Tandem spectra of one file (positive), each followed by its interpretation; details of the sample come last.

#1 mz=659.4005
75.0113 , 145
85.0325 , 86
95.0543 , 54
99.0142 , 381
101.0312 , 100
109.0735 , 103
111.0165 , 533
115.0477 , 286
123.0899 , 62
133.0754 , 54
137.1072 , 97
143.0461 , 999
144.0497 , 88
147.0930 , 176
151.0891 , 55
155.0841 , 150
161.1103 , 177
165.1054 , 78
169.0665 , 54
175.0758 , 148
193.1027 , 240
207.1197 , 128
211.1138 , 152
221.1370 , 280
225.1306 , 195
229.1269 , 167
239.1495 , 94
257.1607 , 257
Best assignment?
Small ions: 137.1072 C8H13N2+, 133.0754 C8H9N2+. No formula scored well. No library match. Retention time: 3.5 min.

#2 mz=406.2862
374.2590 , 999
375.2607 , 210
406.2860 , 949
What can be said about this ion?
Mass differences fit CH4O to 374.2590. Tentatively CCCC1CCCCCCCc2cc1c(CC=C1N=C(c3ccc[nH]3)C=C1OC)[nH]2 or a related isomer (C26H35N3O, [M+H]+). Retention time: 3.2 min.

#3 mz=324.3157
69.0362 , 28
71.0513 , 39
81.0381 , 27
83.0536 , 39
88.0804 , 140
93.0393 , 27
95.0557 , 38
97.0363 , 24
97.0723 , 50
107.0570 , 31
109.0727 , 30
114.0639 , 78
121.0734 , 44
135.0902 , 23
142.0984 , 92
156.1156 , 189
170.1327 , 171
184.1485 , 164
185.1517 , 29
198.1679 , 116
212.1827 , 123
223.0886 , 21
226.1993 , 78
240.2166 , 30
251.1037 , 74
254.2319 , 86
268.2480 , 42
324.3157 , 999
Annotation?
No formula scored well. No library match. Retention time: 5.0 min.

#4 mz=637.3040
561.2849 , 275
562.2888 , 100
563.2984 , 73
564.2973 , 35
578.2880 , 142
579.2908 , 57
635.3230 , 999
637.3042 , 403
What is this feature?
Ion formula probably C37H41N4O6+. Retention time: 5.9 min.

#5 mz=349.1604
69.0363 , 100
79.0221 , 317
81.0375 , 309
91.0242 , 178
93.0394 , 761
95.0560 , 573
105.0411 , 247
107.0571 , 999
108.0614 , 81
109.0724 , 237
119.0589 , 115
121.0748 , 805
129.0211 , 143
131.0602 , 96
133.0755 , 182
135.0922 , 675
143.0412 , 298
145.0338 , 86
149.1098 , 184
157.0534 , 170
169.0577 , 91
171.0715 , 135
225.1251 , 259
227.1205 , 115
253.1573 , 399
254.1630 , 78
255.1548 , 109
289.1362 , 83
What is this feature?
Small ions: 135.0922 C8H11N2+, 133.0755 C8H9N2+, 131.0602 C8H7N2+. No formula scored well. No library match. Retention time: 4.5 min.

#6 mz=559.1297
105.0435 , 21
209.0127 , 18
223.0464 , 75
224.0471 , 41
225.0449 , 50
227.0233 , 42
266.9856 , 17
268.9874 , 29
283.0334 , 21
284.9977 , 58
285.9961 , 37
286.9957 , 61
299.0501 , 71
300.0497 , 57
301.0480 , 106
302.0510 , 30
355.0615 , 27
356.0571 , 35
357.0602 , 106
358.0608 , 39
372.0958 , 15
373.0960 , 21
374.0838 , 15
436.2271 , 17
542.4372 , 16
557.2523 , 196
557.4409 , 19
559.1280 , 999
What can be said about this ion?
Ion formula probably C26H25ClN6NaO3S+. A better scan would help confirm this. Retention time: 5.0 min.
Structure candidates for C26H25ClN6O3S [M+Na]+, most likely first: N#CCCN(C1CCCC1)S(=O)(=O)c1ccc(Nc2ncc3c(n2)-c2ccc(Cl)cc2NC(=O)C3)cc1 (8%); [C-]#[N+]CCN(C1CCCC1)S(=O)(=O)c1ccc(Nc2ncc3c(n2)-c2ccc(Cl)cc2NC(=O)C3)cc1 (3%); something else (89%)

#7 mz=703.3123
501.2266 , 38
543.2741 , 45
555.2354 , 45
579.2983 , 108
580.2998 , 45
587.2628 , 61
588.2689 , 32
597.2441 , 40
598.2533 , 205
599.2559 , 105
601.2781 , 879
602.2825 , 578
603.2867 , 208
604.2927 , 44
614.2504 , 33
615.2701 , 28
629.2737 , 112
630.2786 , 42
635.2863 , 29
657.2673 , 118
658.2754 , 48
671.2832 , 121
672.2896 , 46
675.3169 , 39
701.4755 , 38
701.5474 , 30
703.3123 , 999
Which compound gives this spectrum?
Mass differences fit CH4O to 671.2832, C2H6O to 657.2673. No formula scored well. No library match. Retention time: 6.0 min.

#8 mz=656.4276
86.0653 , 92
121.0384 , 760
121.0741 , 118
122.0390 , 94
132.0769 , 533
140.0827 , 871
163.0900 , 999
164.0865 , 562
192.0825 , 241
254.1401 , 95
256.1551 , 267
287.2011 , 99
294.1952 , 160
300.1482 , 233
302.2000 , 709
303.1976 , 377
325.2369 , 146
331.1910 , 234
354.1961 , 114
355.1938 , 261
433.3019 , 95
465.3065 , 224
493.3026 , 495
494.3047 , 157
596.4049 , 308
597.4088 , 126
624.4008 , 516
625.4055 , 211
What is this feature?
Mass differences fit CH4O to 624.4008, C2H4O2 to 596.4049. No formula scored well. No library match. Retention time: 2.2 min.

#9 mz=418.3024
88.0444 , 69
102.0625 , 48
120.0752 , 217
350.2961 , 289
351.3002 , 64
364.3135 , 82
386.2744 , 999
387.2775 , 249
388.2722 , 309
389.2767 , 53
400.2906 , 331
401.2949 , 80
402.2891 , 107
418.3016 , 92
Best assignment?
Mass differences fit H2O to 400.2906, CH4O to 386.2744. No formula scored well. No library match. Retention time: 4.3 min.

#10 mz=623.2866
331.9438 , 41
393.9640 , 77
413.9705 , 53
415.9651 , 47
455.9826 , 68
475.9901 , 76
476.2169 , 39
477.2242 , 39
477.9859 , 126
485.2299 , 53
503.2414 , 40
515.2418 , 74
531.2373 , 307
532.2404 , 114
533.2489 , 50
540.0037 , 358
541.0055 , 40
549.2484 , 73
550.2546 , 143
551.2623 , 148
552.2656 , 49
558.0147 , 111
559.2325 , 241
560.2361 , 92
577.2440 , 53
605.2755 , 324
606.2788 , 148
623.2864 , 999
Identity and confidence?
Mass differences fit H2O to 605.2755, C2H6O to 577.2440. No formula scored well. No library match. Retention time: 4.7 min.

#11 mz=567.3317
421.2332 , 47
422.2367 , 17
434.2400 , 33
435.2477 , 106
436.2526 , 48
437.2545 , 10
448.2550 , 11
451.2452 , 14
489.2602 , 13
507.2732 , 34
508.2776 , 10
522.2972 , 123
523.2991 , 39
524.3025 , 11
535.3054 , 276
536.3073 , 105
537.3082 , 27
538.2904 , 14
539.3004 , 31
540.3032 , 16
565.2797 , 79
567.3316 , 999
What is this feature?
Mass differences fit C2H4 to 539.3004, CH4O to 535.3054. No formula scored well. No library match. Retention time: 5.3 min.

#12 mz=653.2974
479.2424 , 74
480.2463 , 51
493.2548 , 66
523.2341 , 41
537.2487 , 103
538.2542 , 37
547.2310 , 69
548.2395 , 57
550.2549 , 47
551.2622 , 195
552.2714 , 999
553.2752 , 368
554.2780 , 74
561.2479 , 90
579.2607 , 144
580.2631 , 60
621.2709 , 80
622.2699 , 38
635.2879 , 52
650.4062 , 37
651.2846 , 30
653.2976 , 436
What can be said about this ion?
Fragment formulas: 635.2879 C37H39N4O6+, 621.2709 C36H37N4O6+, 579.2607 C34H35N4O5+, 561.2479 C34H33N4O4+, 548.2395 C30H34N3O7+, 537.2487 C32H33N4O4+. C37H41N4O7+; most likely C37H40N4O7 as [M+H]+. No structure assigned. Retention time: 4.9 min.

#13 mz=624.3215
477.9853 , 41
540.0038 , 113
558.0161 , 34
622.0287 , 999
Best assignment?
Ion formula probably C28H50NO14+. The call may need more than this one scan. Much of the strong signal is not assigned to this ion. Retention time: 1.5 min.

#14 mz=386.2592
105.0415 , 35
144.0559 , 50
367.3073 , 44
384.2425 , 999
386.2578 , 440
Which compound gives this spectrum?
Ranked ion formulas (unconfirmed): C26H32N3+ 0.12. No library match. Retention time: 3.6 min.

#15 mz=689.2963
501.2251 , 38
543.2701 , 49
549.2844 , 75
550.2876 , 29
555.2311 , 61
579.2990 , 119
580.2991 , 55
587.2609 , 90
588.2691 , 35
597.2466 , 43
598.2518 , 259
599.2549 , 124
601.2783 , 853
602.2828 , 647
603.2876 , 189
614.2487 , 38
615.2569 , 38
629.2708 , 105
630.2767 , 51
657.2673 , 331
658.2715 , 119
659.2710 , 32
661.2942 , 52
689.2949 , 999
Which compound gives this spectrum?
Mass differences fit CH4O to 657.2673. C38H42N4NaO7+; most likely C38H42N4O7 as [M+Na]+. No structure assigned. This ion alone may not settle the call. Retention time: 5.7 min.

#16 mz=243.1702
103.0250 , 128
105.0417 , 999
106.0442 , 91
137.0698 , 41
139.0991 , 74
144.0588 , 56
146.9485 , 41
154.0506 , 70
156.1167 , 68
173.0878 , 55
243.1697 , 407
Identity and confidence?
Ranked ion formulas (unconfirmed): C12H23N2O3+ 0.12. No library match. Retention time: 0.4 min.

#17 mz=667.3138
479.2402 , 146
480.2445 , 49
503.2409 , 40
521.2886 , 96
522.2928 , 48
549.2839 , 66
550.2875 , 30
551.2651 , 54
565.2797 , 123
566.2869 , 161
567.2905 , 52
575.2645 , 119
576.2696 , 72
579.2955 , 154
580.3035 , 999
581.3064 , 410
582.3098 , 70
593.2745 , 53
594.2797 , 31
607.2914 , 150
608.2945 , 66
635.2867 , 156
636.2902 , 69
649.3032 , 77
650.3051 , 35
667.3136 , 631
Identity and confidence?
Mass differences fit CH4O to 635.2867, C2H4O2 to 607.2914. Ion formula probably C38H43N4O7+. A better scan would help confirm this. Retention time: 5.7 min.

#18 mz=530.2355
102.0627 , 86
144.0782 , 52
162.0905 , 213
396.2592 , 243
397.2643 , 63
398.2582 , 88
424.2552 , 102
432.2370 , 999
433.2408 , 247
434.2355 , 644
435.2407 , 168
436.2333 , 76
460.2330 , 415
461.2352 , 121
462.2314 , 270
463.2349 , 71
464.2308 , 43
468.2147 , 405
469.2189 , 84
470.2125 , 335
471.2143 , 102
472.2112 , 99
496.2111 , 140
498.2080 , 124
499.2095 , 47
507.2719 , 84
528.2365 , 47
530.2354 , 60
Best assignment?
Mass differences fit CH4O to 498.2080, C2H4O2 to 470.2125. No formula scored well. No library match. Retention time: 4.9 min.

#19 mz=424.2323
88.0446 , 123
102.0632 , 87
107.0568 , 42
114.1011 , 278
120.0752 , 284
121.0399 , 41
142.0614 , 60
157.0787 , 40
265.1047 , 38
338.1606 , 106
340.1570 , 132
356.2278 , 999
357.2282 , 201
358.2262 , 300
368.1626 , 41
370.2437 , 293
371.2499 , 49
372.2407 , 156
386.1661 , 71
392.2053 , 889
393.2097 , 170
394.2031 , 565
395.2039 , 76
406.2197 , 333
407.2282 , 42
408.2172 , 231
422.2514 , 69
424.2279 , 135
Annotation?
Mass differences fit CH4O to 392.2053. Small ions: 142.0614 C5H8N3O2+. No formula scored well. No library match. Retention time: 3.7 min.

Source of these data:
Organism or sample type: Moorena bouillonii
Instrument: impact HD
Setting: Lakshadweep Islands
Extract: dichloromethane-methanol (2:1)
Material: cyanobacterial biomass
Latitude and longitude as deposited: 10.57 N, 72.63 E
Shrimp association: shrimp
Project: Moorena bouillonii extracts
Repository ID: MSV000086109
